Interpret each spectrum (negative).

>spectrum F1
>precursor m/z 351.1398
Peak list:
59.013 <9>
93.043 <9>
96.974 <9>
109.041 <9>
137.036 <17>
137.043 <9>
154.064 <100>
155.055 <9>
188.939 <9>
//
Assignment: Low-mass fragments fit 59.013 C2H3O2-. Ranked ion formulas (unconfirmed): C17H23N2O4S- 0.09. Elutes at 6.5 min.

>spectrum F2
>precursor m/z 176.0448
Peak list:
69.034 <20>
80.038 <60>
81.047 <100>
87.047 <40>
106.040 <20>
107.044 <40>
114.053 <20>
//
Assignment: Likely histidine, NC(Cc1c[nH]cn1)C(=O)O (C6H9N3O2, [M+Na-2H]-). Likely class: Carboxylic acids and derivatives. Another ion of the same compound would help confirm this. Estimated probability 0.79. Elutes at 6.5 min.

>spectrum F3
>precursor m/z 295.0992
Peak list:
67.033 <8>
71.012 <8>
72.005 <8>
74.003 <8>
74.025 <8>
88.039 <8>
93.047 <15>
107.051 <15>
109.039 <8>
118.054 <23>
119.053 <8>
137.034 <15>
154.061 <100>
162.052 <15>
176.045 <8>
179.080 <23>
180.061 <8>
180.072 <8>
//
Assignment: Low-mass fragments fit 88.039 C3H6NO2-, 74.025 C2H4NO2-. Elutes at 6.5 min.

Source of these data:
Organism: Homo sapiens
Acquired on: ABI Sciex 6600 TripleTOF
Run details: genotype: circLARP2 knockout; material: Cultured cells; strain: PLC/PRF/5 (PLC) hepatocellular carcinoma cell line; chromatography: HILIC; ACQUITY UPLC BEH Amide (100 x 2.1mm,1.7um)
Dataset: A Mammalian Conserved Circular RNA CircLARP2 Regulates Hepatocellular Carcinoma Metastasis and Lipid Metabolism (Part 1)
